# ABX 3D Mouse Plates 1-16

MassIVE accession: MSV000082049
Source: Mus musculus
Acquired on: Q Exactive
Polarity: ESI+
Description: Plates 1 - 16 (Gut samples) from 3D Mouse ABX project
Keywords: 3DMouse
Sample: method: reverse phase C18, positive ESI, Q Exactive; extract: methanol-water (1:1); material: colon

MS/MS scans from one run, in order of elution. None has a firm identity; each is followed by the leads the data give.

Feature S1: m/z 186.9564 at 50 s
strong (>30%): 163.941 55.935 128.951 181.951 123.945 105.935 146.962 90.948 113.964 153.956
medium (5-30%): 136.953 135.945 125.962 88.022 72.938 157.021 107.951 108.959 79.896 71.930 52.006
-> Reads as inorganic or metal-containing ion.

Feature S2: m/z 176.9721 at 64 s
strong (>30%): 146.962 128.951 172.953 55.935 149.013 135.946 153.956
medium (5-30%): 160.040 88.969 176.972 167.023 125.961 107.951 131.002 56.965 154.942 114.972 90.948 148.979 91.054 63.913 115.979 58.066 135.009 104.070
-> Reads as inorganic or metal-containing ion.

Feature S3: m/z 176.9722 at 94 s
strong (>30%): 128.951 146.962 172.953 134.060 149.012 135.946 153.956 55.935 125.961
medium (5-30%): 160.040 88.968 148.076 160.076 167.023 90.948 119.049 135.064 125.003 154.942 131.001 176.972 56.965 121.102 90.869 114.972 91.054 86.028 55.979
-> Reads as inorganic or metal-containing ion. A better scan would help confirm this.

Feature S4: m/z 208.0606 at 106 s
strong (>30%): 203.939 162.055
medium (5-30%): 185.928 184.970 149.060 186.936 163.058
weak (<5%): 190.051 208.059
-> Ion C10H10NO4+, likely [M+H]+ of C10H9NO4; structure open. Some main peaks are unassigned, so the spectrum may be mixed.

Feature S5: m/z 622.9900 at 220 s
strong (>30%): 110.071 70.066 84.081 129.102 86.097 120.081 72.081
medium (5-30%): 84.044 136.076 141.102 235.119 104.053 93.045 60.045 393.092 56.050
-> Small ions: 141.102 C7H13N2O+, 136.076 C8H10NO+, 129.102 C6H13N2O+, 120.081 C8H10N+, 110.071 C5H8N3+, 93.045 C5H5N2+, 86.097 C5H12N+, 84.081 C5H10N+, 84.044 C4H6NO+, 72.081 C4H10N+, 70.066 C4H8N+, 60.045 C2H6NO+, 56.050 C3H6N+. Often a marker: 136.076 (tyrosine immonium), 120.081 (phenylalanine immonium), 110.071 (histidine immonium); isomers are possible. No formula scored well. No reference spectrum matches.

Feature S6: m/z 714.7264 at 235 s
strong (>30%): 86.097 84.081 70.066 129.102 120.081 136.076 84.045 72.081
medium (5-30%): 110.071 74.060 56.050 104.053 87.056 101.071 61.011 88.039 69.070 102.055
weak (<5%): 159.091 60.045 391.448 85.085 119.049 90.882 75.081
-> Small ions: 136.076 C8H10NO+, 129.102 C6H13N2O+, 120.081 C8H10N+, 110.071 C5H8N3+, 102.055 C4H8NO2+, 101.071 C4H9N2O+, 88.039 C3H6NO2+, 87.056 C3H7N2O+, 86.097 C5H12N+, 84.081 C5H10N+, 84.045 C4H6NO+, 74.060 C3H8NO+, 72.081 C4H10N+, 70.066 C4H8N+, 69.070 C5H9+, 56.050 C3H6N+. Often a marker: 136.076 (tyrosine immonium), 120.081 (phenylalanine immonium), 110.071 (histidine immonium); isomers are possible. No formula scored well. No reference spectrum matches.

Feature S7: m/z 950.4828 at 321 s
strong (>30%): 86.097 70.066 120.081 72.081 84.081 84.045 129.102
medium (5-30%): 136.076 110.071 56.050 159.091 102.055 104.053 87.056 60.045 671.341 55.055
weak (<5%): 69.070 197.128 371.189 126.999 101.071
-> Small ions: 159.091 C10H11N2+, 136.076 C8H10NO+, 129.102 C6H13N2O+, 120.081 C8H10N+, 110.071 C5H8N3+, 102.055 C4H8NO2+, 87.056 C3H7N2O+, 86.097 C5H12N+, 84.081 C5H10N+, 84.045 C4H6NO+, 72.081 C4H10N+, 70.066 C4H8N+, 60.045 C2H6NO+, 56.050 C3H6N+. Often a marker: 136.076 (tyrosine immonium), 120.081 (phenylalanine immonium), 110.071 (histidine immonium); isomers are possible. No formula scored well. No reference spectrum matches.

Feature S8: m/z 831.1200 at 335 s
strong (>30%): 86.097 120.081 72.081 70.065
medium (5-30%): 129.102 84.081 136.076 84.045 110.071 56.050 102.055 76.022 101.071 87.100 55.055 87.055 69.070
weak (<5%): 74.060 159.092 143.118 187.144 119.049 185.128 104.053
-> Small ions: 136.076 C8H10NO+, 129.102 C6H13N2O+, 120.081 C8H10N+, 110.071 C5H8N3+, 102.055 C4H8NO2+, 101.071 C4H9N2O+, 87.055 C3H7N2O+, 86.097 C5H12N+, 84.081 C5H10N+, 84.045 C4H6NO+, 72.081 C4H10N+, 70.065 C4H8N+, 69.070 C5H9+, 56.050 C3H6N+, 55.055 C4H7+. Often a marker: 136.076 (tyrosine immonium), 120.081 (phenylalanine immonium), 110.071 (histidine immonium); isomers are possible. No formula scored well. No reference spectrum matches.

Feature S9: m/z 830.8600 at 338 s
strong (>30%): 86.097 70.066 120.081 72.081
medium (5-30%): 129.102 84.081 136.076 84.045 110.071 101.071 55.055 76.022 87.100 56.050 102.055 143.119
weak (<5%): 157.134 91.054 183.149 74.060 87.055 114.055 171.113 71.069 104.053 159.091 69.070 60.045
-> Small ions: 143.119 C7H15N2O+, 136.076 C8H10NO+, 129.102 C6H13N2O+, 120.081 C8H10N+, 110.071 C5H8N3+, 102.055 C4H8NO2+, 101.071 C4H9N2O+, 86.097 C5H12N+, 84.081 C5H10N+, 84.045 C4H6NO+, 72.081 C4H10N+, 70.066 C4H8N+, 56.050 C3H6N+, 55.055 C4H7+. Often a marker: 136.076 (tyrosine immonium), 120.081 (phenylalanine immonium), 110.071 (histidine immonium); isomers are possible. No formula scored well. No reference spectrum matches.

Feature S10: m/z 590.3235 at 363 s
strong (>30%): 146.982 [C2H5NaO4P+] 104.107 [C5H14NO+] 86.097 [C5H12N+] 531.247 [C27H41NaO7P+ (loss of C3H9N)]
medium (5-30%): 407.255 81.070 [C6H9+] 431.469 91.055 [C7H7+] 168.959 53.937 57.071
-> Tentatively the lipid LPC 22:6 (C30H50NO7P, [M+Na]+).

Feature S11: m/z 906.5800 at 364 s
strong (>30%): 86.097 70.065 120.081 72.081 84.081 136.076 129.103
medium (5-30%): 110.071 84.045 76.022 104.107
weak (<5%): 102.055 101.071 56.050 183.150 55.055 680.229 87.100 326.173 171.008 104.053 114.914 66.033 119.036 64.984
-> Small ions: 136.076 C8H10NO+, 129.103 C6H13N2O+, 120.081 C8H10N+, 110.071 C5H8N3+, 104.107 C5H14NO+, 86.097 C5H12N+, 84.081 C5H10N+, 84.045 C4H6NO+, 72.081 C4H10N+, 70.065 C4H8N+. Often a marker: 136.076 (tyrosine immonium), 120.081 (phenylalanine immonium), 110.071 (histidine immonium); isomers are possible. No formula scored well. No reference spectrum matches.

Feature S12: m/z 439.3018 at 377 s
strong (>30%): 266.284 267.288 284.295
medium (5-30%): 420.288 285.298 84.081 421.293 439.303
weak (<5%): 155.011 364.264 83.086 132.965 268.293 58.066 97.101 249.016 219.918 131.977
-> [M+H]+ of LPE O-16:1, C21H44NO6P. The selected precursor is its M+1 isotope peak.

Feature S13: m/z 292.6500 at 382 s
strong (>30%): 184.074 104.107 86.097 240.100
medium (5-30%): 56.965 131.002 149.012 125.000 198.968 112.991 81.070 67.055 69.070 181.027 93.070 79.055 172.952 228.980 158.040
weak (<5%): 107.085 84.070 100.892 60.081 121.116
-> Small ions: 86.097 C5H12N+, 81.070 C6H9+, 79.055 C6H7+, 69.070 C5H9+, 67.055 C5H7+. No formula scored well. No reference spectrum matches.

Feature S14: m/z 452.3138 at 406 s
strong (>30%): 280.300 [C19H38N+] 298.310 [C19H40NO+]
medium (5-30%): 452.316 [C22H47NO6P+ precursor] 434.304 [C22H45NO5P+ (loss of H2O)] 84.081 [C5H10N+] 281.304 378.278 [C19H41NO4P+ (loss of C3H6O2)]
weak (<5%): 299.314 57.070 361.683 380.928 76.063
-> Tentatively the lipid LPE O-17:1 (C22H46NO6P, [M+H]+).

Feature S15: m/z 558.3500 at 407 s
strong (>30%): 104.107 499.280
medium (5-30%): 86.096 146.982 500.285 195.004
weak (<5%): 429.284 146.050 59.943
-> Small ions: 104.107 C5H14NO+, 86.096 C5H12N+. Often a marker: 104.107 (choline), 86.096 (leucine or isoleucine immonium); isomers are possible. No formula scored well. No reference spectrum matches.
